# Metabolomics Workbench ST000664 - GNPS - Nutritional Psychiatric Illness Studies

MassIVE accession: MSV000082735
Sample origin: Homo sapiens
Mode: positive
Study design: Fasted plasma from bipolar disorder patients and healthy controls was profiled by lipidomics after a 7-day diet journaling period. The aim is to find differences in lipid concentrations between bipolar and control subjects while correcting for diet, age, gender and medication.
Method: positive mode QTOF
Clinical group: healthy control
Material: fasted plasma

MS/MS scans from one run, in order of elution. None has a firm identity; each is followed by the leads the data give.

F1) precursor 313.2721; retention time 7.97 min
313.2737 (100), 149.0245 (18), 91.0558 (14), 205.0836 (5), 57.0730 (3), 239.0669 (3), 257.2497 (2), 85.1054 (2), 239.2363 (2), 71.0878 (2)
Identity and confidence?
Composition C19H37O3+; not identified further. Possibly formed in the source.

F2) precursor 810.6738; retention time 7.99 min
792.6683 (100, C48H90NO7+ (H2O lost)), 630.6157 (49, C42H80NO2+), 264.2690 (26, C18H34N+), 612.6024 (14), 184.0738 (12), 648.6260 (7, C42H82NO3+), 751.5746 (6)
What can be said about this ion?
Tentatively the lipid HexCer 42:2;O2 (C48H91NO8, [M+H]+). Estimated probability 0.55.

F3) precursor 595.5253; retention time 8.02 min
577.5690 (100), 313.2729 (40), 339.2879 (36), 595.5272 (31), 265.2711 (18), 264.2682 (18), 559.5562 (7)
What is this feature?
Best ion formula, uncertain: C37H71O5+. Much of the strong signal is not assigned to this ion.

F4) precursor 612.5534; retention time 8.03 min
577.5129 (100), 313.2722 (91, C19H37O3+), 339.2878 (89, C21H39O3+), 595.5254 (13, C37H71O5+ (NH3 lost)), 612.5508 (13, precursor), 265.2525 (6, C18H33O+), 239.2368 (5, C16H31O+)
What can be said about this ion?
Composition C37H74NO5+; not identified further. Estimated probability 1.00.

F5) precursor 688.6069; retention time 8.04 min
653.5674 (100, C40H77O6+ (H2O + NH3 lost)), 688.5990 (43), 671.5655 (15), 579.5316 (14, C37H71O4+), 341.3049 (12, C21H41O3+), 313.2738 (12, C19H37O3+), 387.3073 (11), 415.3436 (11, C24H47O5+), 339.2876 (6, C21H39O3+)
What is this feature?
C40H82NO7+; most likely C40H78O7 as [M+NH4]+. No structure assigned. Estimated probability 0.75.
Ranked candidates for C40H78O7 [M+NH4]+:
- 0.11 CCCCCCCCCCCCCCCCCC(=O)OCC(COC(=O)CCCCCCCCCCCCCCC)OCC(O)CO
- 0.03 CCCCCCCCCCCCCCCCCC(=O)OCC(CO)OC(CO)COC(=O)CCCCCCCCCCCCCCC
- 0.86 none of these

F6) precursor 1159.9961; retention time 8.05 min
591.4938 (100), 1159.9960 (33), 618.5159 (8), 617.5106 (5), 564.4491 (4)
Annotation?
Composition C70H136NaO10+; not identified further. This ion alone may not settle the call. Much of the strong signal is not assigned to this ion.

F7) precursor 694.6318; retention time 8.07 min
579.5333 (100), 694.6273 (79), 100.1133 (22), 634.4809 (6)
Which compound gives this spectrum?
Ranked ion formulas (unconfirmed): C43H84NO5+ 0.77. Fragments with one fitting formula: 100.1133 C6H14N+.

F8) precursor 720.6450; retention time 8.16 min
720.6464 (100, precursor), 579.5341 (37, C37H71O4+), 100.1132 (29, C6H14N+), 603.5884 (17, C44H75+), 660.5004 (9), 621.5975 (6, C44H77O+ (CH9NO4 lost)), 321.2126 (5), 184.0733 (4), 262.2531 (4, C18H32N+), 322.2197 (3)
Which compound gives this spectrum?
Best ion formula, uncertain: C45H86NO5+. Estimated probability 0.78.
Ranked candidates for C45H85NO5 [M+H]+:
- 0.25 CCCCCCCCC=CCCCCCCCC(=O)OCC(COCCN(CC)CC)OC(=O)CCCCCCCC=CCCCCCCCC
- 0.75 none of these

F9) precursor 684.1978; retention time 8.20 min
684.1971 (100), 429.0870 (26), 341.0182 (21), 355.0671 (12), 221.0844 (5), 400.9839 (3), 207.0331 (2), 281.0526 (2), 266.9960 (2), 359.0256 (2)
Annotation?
Reads as siloxane background ion. Estimated probability 0.95.

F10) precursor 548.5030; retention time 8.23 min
475.4139 (100, C31H55O3+ (C4H11N lost)), 419.3507 (92, C27H47O3+), 548.5021 (69, precursor), 149.0596 (44, C9H9O2+), 167.0703 (25, C9H11O3+), 107.0499 (18, C7H7O+), 531.4726 (14), 163.1122 (7, C11H15O+)
Identity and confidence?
[M+NH4]+ of C35H62O3; probably Irganox 1076, CCCCCCCCCCCCCCCCCCOC(=O)CCc1cc(C(C)(C)C)c(O)c(C(C)(C)C)c1 or a near isomer. Estimated probability 0.81.
Ranked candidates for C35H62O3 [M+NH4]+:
- 0.81 Irganox 1076, CCCCCCCCCCCCCCCCCCOC(=O)CCc1cc(C(C)(C)C)c(O)c(C(C)(C)C)c1
- 0.19 none of these

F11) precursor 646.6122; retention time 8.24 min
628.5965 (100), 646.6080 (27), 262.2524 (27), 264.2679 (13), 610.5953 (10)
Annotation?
Composition C42H80NO3+; not identified further.

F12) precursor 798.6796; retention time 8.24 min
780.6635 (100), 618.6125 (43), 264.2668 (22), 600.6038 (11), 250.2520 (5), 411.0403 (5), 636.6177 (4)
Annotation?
Composition C47H92NO8+; not identified further.

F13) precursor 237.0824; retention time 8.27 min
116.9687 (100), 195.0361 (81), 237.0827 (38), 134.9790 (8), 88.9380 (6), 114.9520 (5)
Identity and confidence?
Probably not a sample metabolite as such: calcium adduct ion, CaC8H21O3S+. Estimated probability 0.93.

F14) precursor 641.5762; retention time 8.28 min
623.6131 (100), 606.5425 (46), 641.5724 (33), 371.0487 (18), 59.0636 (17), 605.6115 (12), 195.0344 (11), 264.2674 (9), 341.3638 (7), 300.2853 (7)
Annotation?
Best ion formula, uncertain: C38H77N2O5+.

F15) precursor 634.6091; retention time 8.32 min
616.5999 (100, C41H78NO2+ (H2O lost)), 250.2529 (39, C17H32N+), 634.6118 (23, precursor), 598.5848 (6), 268.2625 (6, C17H34NO+), 264.2681 (5, C18H34N+), 586.5898 (5, C40H76NO+ (CH4O2 lost))
What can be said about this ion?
C41H80NO3+; most likely C41H79NO3 as [M+H]+. No structure assigned. Estimated probability 0.99.

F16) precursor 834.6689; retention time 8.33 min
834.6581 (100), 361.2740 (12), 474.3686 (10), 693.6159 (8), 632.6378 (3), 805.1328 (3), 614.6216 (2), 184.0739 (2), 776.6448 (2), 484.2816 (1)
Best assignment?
Tentatively the lipid HexCer 42:1;O2 (C48H93NO8, [M+Na]+). This ion alone may not settle the call. Estimated probability 0.56.

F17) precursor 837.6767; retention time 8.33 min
837.6760 (100, precursor), 778.6048 (26, C44H86NNaO6P+ (C3H9N lost)), 654.6135 (13)
What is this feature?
Probably SM 42:1;O2, C47H95N2O6P, as [M+Na]+. Estimated probability 0.84.

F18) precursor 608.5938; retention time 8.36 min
590.5852 (100, C39H76NO2+ (H2O lost)), 236.2379 (34, C16H30N+), 608.5948 (20, precursor), 572.5753 (9, C39H74NO+ (2 H2O lost)), 250.2536 (8, C17H32N+), 254.2492 (4, C16H32NO+)
Best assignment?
Tentatively the lipid Cer 39:1;O2 (C39H77NO3, [M+H]+). Estimated probability 0.62.

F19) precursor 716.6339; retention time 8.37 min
681.5985 (100, C42H81O6+ (H2O + NH3 lost)), 341.3052 (39, C21H41O3+), 716.6360 (33, precursor), 699.6089 (12, C42H83O7+ (NH3 lost)), 607.5621 (11, C39H75O4+), 415.3423 (9, C24H47O5+)
What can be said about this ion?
Tentatively CCCCCCCCCCCCCCCCCC(=O)OCC(O)COCC(CO)OC(=O)CCCCCCCCCCCCCCCCC or a related isomer (C42H82O7, [M+NH4]+). Estimated probability 0.53.
Ranked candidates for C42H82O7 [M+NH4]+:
- 0.12 CCCCCCCCCCCCCCCCCC(=O)OCC(O)COCC(O)COC(=O)CCCCCCCCCCCCCCCCC
- 0.07 CCCCCCCCCCCCCCCCCC(=O)OCC(COCC(O)CO)OC(=O)CCCCCCCCCCCCCCCCC
- 0.06 CCCCCCCCCCCCCCCCCC(=O)OC(CO)COCC(CO)OC(=O)CCCCCCCCCCCCCCCCC
- 0.04 CCCCCCCCCCCCCCCCCC(=O)OCC(O)COCC(CO)OC(=O)CCCCCCCCCCCCCCCCC
- 0.03 CCCCCCCCCCCCCCCCCC(=O)OCC(COC(=O)CCCCCCCCCCCCCCCCC)OCC(O)CO (in silico)
- 0.68 none of these

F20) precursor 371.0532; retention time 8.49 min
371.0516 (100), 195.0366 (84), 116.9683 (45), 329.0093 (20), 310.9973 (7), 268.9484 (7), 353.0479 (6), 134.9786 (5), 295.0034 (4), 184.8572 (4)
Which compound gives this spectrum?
Reads as metal adduct ion. Estimated probability 0.78.

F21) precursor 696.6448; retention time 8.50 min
696.6479 (100, precursor), 100.1130 (59, C6H14N+), 636.4930 (21), 581.5394 (8), 323.2261 (5), 324.2298 (5), 295.1949 (5), 83.0869 (3, C6H11+), 296.1960 (3)
Identity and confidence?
Best ion formula, uncertain: C43H86NO5+. Estimated probability 0.64.
Ranked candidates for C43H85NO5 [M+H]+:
- 0.12 CC(C)CCC(COC(=O)CCCCCCCC(CCCCCCCC(=O)OCC(CCC(C)C)C(C)C)OCCCCN(C)C)C(C)C
- 0.04 CCCCCCCCCCCCCCCCCC(=O)OCC(COCCN(CC)CC)OC(=O)CCCCCCCCCCCCCCC (in silico)
- 0.84 none of these

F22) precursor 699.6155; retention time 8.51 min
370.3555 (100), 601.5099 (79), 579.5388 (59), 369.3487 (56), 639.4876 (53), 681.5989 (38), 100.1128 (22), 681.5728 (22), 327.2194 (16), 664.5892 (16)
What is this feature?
Fragments with one fitting formula: 100.1128 C6H14N+.

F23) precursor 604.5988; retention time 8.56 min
604.5997 (100, precursor), 264.2681 (22, C18H34N+), 236.2381 (16, C16H30N+), 217.0180 (16), 411.0486 (11), 586.5885 (9, C40H76NO+ (H2O lost)), 282.2796 (4, C18H36NO+), 254.2469 (3, C16H32NO+), 252.2703 (2, C17H34N+), 250.2547 (2, C17H32N+)
Annotation?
Best ion formula, uncertain: C40H78NO2+. Class: Sphingolipids. Estimated probability 0.70.

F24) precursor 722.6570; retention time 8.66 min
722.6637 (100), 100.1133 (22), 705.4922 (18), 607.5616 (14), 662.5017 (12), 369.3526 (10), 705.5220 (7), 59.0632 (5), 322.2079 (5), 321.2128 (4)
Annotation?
Fragments with one fitting formula: 100.1133 C6H14N+.

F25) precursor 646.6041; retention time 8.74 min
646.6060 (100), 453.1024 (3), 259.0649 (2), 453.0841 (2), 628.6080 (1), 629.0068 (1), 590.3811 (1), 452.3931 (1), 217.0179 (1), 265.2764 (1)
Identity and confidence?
Best ion formula, uncertain: C40H81NNaO3+. This ion alone may not settle the call.

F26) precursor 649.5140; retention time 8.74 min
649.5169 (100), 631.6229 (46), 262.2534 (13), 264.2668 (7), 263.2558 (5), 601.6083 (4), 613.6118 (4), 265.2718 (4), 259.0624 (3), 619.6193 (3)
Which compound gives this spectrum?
Best ion formula, uncertain: C38H74KO5+. This ion alone may not settle the call.

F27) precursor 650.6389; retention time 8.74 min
650.6397 (100, precursor), 632.6299 (69, C42H82NO2+ (H2O lost)), 284.2963 (7, C18H38NO+), 614.6135 (3)
Best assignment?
Tentatively the lipid Cer 42:1;O2 (C42H83NO3, [M+H]+). Estimated probability 0.65.

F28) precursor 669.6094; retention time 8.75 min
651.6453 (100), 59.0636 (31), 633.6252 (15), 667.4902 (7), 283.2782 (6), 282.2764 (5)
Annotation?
Composition C40H81N2O5+; not identified further. This ion alone may not settle the call.

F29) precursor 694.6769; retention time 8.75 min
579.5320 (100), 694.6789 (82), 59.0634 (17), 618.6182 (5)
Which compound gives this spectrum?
Reads as inorganic or metal-containing ion. Estimated probability 0.80.

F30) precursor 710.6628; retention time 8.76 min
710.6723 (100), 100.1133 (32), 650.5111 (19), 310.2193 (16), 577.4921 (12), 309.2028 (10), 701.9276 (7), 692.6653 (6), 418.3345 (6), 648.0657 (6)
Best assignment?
Best ion formula, uncertain: C44H88NO5+.

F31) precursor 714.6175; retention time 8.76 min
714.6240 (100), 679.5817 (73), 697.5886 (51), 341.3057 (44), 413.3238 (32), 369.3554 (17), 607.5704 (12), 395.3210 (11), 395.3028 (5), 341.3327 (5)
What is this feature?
Best ion formula, uncertain: C42H84NO7+. This scan alone may not settle the call.

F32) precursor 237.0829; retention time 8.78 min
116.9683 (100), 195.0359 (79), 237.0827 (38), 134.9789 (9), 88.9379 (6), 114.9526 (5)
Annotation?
Probably not a sample metabolite as such: calcium adduct ion, CaC8H21O3S+. Estimated probability 0.93.

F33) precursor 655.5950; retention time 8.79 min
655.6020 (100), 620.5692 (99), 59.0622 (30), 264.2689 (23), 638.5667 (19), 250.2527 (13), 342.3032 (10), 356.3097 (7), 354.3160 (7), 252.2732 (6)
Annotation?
Best ion formula, uncertain: C39H79N2O5+. This ion alone may not settle the call.

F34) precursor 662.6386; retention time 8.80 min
644.6312 (100, C43H82NO2+ (H2O lost)), 662.6433 (20, precursor), 264.2678 (18, C18H34N+), 262.2511 (13, C18H32N+), 626.6212 (10, C43H80NO+ (2 H2O lost)), 614.6172 (5)
Best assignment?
Tentatively the lipid Cer 43:2;O2 (C43H83NO3, [M+H]+). Estimated probability 0.56.
